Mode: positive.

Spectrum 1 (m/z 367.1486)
strong (>30%): 144.0811 [C10H10N+] 146.0603 [C9H8NO+] 156.0811 [C11H10N+] 188.0710 [C11H10NO2+] 229.0976 [C13H13N2O2+] 271.1445 [C16H19N2O2+ (CH4O5 lost)] 332.1134 [C17H18NO6+ (H2O + NH3 lost)] 349.1397 [C17H21N2O6+ (H2O lost)]
medium (5-30%): 84.0815 [C5H10N+] 85.0291 [C4H5O2+] 105.0706 [C8H9+] 120.0812 [C8H10N+] 130.0656 [C9H8N+] 132.0810 [C9H10N+] 168.0810 [C12H10N+] 170.0602 [C11H8NO+] 183.0921 [C12H11N2+] 184.0754 [C12H10NO+] 202.0860 [C12H12NO2+] 218.0663 [C8H12NO6+] 230.0816 [C13H12NO3+] 232.1550 233.1582 240.1022 [C15H14NO2+] 241.1339 [C15H17N2O+] 258.1129 [C15H16NO3+] 271.1086 [C15H15N2O3+ (C2H8O4 lost)] 276.1234 [C15H18NO4+ (C2H5NO3 lost)] 296.0926 [C17H14NO4+ (H9NO3 lost)] 301.1189 [C16H17N2O4+ (CH6O3 lost)] 301.1554 303.1349 [C16H19N2O4+ (CH2O2 + H2O lost)] 331.1287 [C17H19N2O5+ (2 H2O lost)] 331.1662 349.1769 367.1501 [C17H23N2O7+ (precursor)]
Annotation: [M+H]+ of C17H22N2O7; probably 1-beta-D-Glucopyranosyl-L-tryptophan, NC(Cc1cn(C2OC(CO)C(O)C(O)C2O)c2ccccc12)C(=O)O or a near isomer. Observed at 1.8 min.
Structure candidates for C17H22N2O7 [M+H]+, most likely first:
  30% Tryptophan 2-C-mannoside, NC(Cc1c(C2OC(CO)C(O)C(O)C2O)[nH]c2ccccc12)C(=O)O
  22% 1-beta-D-Glucopyranosyl-L-tryptophan, NC(Cc1cn(C2OC(CO)C(O)C(O)C2O)c2ccccc12)C(=O)O
  3% O=C(O)C1Cc2c([nH]c3ccccc23)C(C(O)C(O)C(O)C(O)CO)N1
  45% none of these

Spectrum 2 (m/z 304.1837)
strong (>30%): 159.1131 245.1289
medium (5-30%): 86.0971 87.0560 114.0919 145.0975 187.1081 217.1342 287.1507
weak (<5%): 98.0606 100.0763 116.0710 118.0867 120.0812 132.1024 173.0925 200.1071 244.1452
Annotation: Low-mass fragments fit 87.0560 C3H7N2O+, 86.0971 C5H12N+. Observed at 1.8 min.

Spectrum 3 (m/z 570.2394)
strong (>30%): 97.0291 [C5H5O2+] 202.1442 [C10H20NO3+] 552.2298 [C23H38NO14+ (H2O lost)]
medium (5-30%): 85.0292 [C4H5O2+] 115.0395 [C5H7O3+] 141.0184 [C6H5O4+] 157.0500 [C7H9O4+] 166.1232 [C10H16NO+] 188.1287 [C9H18NO3+] 220.1547 [C10H22NO4+] 376.1971 [C17H30NO8+] 570.2394 [C23H40NO15+ (precursor)]
weak (<5%): 81.0341 84.0815 86.0971 95.0134 99.0448 100.1126 [C6H14N+] 110.0720 111.0445 113.0238 [C5H5O3+] 116.0713 129.1027 130.1232 132.0657 146.0815 153.0552 159.0294 160.1333 163.0391 175.0608 [C7H11O5+] 181.0498 184.1333 [C10H18NO2+] 255.0506 342.1476
Annotation: Ion C23H40NO15+, likely [M+H]+ of C23H39NO15; structure open. Class: Organooxygen compounds. Observed at 2.1 min.

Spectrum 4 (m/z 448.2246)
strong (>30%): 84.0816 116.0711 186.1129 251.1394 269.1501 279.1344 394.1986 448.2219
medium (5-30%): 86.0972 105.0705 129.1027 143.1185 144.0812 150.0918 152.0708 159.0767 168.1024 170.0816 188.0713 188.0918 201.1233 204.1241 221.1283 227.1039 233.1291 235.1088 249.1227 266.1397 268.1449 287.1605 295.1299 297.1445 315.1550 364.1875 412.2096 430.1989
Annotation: Low-mass fragments fit 170.0816 C8H12NO3+, 159.0767 C6H11N2O3+, 150.0918 C9H12NO+, 144.0812 C10H10N+, 143.1185 C7H15N2O+, 129.1027 C6H13N2O+, 116.0711 C5H10NO2+, 105.0705 C8H9+, 86.0972 C5H12N+, 84.0816 C5H10N+. Often a marker: 86.0972 (leucine or isoleucine immonium), 84.0816 (lysine or pipecolate immonium); isomers are possible. Tentative formulas, best first: C26H30N3O4+, score 0.11. Observed at 1.8 min.

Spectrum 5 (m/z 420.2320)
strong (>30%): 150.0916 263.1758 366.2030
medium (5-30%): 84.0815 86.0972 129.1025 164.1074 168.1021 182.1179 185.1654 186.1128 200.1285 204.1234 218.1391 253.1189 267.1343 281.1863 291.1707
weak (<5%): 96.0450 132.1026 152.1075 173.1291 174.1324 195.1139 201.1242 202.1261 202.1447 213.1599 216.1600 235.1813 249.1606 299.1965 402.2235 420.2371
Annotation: Low-mass fragments fit 164.1074 C10H14NO+, 150.0916 C9H12NO+, 129.1025 C6H13N2O+, 86.0972 C5H12N+, 84.0815 C5H10N+. Observed at 1.5 min.

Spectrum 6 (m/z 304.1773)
strong (>30%): 245.1288 [C14H17N2O2+ (CH5N3 lost)] 304.1771 [C15H22N5O2+ (precursor)]
medium (5-30%): 98.0606 [C5H8NO+] 116.0711 [C5H10NO2+] 145.0974 [C6H13N2O2+] 173.0925 217.1339 [C13H17N2O+ (C2H5N3O lost)] 244.1448 [C14H18N3O+ (CH4N2O lost)] 287.1506 [C15H19N4O2+ (NH3 lost)]
weak (<5%): 86.0971 91.0548 100.0763 113.0715 120.0812 [C8H10N+] 132.1022 175.0869 200.1073 [C13H14NO+] 216.1498
Annotation: [M+H]+ of C15H21N5O2; probably N=C(N)NCCCC1NC(=O)C(Cc2ccccc2)NC1=O or a near isomer. Observed at 2.0 min.
Structure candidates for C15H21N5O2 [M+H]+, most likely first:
  74% N=C(N)NCCCC1NC(=O)C(Cc2ccccc2)NC1=O
  26% none of these

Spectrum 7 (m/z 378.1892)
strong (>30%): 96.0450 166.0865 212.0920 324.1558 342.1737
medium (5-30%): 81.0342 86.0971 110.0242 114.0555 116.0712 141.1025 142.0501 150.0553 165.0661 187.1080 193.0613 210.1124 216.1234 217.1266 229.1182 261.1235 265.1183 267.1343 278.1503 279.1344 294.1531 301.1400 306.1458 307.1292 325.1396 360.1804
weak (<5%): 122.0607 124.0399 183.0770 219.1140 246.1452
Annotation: Neutral losses: H2O to 360.1804. Low-mass fragments fit 142.0501 C6H8NO3+, 141.1025 C7H13N2O+, 116.0712 C5H10NO2+, 114.0555 C5H8NO2+, 110.0242 C5H4NO2+, 96.0450 C5H6NO+, 86.0971 C5H12N+, 81.0342 C5H5O+. Tentative formulas, best first: C15H28N3O8+, score 0.08. Observed at 1.8 min.

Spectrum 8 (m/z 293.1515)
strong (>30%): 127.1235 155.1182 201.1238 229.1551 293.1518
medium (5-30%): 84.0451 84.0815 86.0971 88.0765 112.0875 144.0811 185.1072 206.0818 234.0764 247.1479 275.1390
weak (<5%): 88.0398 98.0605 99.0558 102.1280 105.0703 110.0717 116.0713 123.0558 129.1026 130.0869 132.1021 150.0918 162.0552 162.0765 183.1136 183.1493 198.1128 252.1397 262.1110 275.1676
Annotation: Low-mass fragments fit 155.1182 C8H15N2O+, 144.0811 C10H10N+, 127.1235 C7H15N2+, 88.0765 C4H10NO+, 86.0971 C5H12N+, 84.0815 C5H10N+, 84.0451 C4H6NO+. Often a marker: 86.0971 (leucine or isoleucine immonium); isomers are possible. Observed at 1.9 min.

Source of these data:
Source: Mus musculus
Instrument: Q Exactive
Preparation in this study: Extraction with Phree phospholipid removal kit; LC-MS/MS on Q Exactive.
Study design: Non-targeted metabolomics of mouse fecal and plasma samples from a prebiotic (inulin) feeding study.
Material: feces
Extract: Phree phospholipid removal kit
Treatment: inulin prebiotic
Project: Plasma and Fecal Samples
Keywords: metabolomics, plasma
MassIVE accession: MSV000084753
